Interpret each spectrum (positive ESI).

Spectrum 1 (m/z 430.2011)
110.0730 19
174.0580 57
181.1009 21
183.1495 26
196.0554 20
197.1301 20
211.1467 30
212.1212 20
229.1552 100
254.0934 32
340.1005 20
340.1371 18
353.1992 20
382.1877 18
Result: Tentative composition C19H32N3O6S+. Class: Carboxylic acids and derivatives. A better scan would help confirm this. Estimated probability 0.71. Elutes at 256 s.
Annotated peaks: 174.0580: C7H12NO2S+; 183.1495: C10H19N2O+; 197.1301: C10H17N2O2+; 212.1212: C10H18N3S+; 229.1552: C11H21N2O3+

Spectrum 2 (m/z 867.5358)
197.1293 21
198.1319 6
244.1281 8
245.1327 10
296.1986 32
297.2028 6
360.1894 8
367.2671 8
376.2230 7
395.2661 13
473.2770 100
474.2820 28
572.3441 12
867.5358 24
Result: C45H71N8O9+; most likely C45H70N8O9 as [M+H]+. No structure assigned. Estimated probability 0.79. Elutes at 265 s.
Annotated peaks: 197.1293: C10H17N2O2+; 867.5358: C45H71N8O9+ precursor

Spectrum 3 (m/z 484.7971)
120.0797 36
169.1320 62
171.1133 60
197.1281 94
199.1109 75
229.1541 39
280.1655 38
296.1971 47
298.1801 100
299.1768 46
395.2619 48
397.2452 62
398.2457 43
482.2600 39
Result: No annotation. Elutes at 264 s.

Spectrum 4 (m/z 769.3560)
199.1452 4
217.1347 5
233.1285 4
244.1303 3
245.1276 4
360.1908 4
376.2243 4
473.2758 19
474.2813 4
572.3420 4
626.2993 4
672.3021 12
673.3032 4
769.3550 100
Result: C39H50N6NaO9+; most likely C39H50N6O9 as [M+Na]+. No structure assigned. This ion alone may not settle the call. Estimated probability 0.86. Elutes at 260 s.
Annotated peaks: 217.1347: C13H17N2O+; 769.3550: C39H50N6NaO9+ precursor

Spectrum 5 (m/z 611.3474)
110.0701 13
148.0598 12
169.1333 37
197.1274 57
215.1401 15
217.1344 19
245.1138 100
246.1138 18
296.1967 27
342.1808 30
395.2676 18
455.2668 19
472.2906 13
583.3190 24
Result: Precursor loses C2H4 to 583.3190. Elutes at 253 s.

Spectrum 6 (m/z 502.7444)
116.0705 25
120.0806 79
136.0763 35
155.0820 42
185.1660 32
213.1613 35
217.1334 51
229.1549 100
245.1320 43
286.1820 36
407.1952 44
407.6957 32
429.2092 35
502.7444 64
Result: Small ions: 116.0705 C5H10NO2+. Elutes at 259 s.

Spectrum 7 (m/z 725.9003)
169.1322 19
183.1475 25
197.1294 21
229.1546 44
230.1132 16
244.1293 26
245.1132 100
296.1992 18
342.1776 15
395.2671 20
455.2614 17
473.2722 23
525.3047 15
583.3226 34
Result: No confident match or formula. Elutes at 253 s.

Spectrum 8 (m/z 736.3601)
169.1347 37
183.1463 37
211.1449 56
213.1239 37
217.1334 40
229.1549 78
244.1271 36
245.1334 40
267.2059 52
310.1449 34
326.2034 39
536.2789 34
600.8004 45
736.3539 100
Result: C38H50N5O10+; most likely C38H49N5O10 as [M+H]+. No structure assigned. A better scan would help confirm this. Estimated probability 0.75. Elutes at 267 s.
Annotated peaks: 169.1347: C9H17N2O+; 211.1449: C11H19N2O2+; 213.1239: C10H17N2O3+; 217.1334: C13H17N2O+; 229.1549: C11H21N2O3+; 245.1334: C19H17+; 310.1449: C19H20NO3+; 326.2034: C11H28N5O6+; 736.3539: C38H50N5O10+ precursor

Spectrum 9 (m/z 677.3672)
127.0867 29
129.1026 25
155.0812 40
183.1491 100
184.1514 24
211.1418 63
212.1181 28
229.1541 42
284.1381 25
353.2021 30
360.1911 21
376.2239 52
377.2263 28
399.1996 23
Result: C36H49N6O7+; most likely C36H48N6O7 as [M+H]+. No structure assigned. A better scan would help confirm this. Estimated probability 0.85. Elutes at 260 s.
Annotated peaks: 127.0867: C6H11N2O+; 129.1026: C6H13N2O+; 155.0812: C7H11N2O2+; 183.1491: C10H19N2O+; 212.1181: C13H14N3+; 229.1541: C11H21N2O3+

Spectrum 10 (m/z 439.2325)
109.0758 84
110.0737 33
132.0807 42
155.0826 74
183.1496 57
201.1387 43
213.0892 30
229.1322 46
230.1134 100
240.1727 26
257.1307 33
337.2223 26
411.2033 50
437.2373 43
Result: Precursor loses C2H4 to 411.2033. Elutes at 261 s.

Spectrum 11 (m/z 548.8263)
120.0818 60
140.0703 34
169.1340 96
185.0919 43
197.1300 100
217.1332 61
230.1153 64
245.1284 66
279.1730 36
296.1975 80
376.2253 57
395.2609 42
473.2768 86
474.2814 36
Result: No confident match or formula. Elutes at 263 s.

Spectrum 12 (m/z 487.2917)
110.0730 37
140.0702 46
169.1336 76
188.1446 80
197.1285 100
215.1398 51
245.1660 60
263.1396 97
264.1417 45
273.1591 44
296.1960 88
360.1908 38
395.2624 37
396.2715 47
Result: C26H39N4O5+; most likely C26H38N4O5 as [M+H]+. No structure assigned. A better scan would help confirm this. Estimated probability 0.73. Elutes at 258 s.
Annotated peaks: 140.0702: C7H10NO2+; 169.1336: C9H17N2O+; 188.1446: C13H18N+; 197.1285: C10H17N2O2+; 215.1398: C10H19N2O3+; 245.1660: C15H21N2O+; 263.1396: C14H19N2O3+; 296.1960: C15H26N3O3+; 360.1908: C19H26N3O4+; 395.2624: C20H35N4O4+ (C6H4O lost)

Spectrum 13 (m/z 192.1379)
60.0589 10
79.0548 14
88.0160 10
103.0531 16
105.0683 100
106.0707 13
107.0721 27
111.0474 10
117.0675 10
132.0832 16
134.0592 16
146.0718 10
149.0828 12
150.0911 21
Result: C12H18NO+; most likely C12H17NO as [M+H]+. No structure assigned. Estimated probability 0.80. Elutes at 267 s.
Annotated peaks: 79.0548: C6H7+; 103.0531: C8H7+ (C4H11NO lost); 105.0683: C8H9+ (C4H9NO lost); 134.0592: C8H8NO+ (C4H10 lost); 150.0911: C9H12NO+ (C3H6 lost)
Ranked candidates for C12H17NO [M+H]+: N-Phenethylisobutyramide, CC(C)C(=O)NCCc1ccccc1 0.07; schleiferon A, CC(=O)C(C)NCCc1ccccc1 0.04; other 0.89

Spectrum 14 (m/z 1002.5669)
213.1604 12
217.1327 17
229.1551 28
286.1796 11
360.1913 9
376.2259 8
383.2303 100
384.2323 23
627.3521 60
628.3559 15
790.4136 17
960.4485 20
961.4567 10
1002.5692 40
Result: C52H76N9O11+; most likely C52H75N9O11 as [M+H]+. No structure assigned. Estimated probability 0.86. Elutes at 259 s.
Annotated peaks: 213.1604: C11H21N2O2+; 217.1327: C13H17N2O+; 229.1551: C11H21N2O3+; 1002.5692: C52H76N9O11+ precursor

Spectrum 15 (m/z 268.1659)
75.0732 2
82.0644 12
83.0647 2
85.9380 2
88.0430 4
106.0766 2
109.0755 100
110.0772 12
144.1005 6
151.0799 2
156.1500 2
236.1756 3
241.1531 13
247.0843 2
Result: C13H22N3O3+; most likely C13H21N3O3 as [M+H]+. No structure assigned. Estimated probability 0.78. Elutes at 252 s.
Annotated peaks: 82.0644: C5H8N+; 109.0755: C6H9N2+; 144.1005: C7H14NO2+; 241.1531: C12H21N2O3+ (HCN lost)

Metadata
Source given for the study: environmental samples
Instrument: maXis
Preparation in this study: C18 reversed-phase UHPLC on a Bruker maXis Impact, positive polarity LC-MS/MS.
Setting: cave
Material: bacterial isolate
Title: Cave Bacteria Metabolic Profiling
Tags: Cave Bacteria
Repository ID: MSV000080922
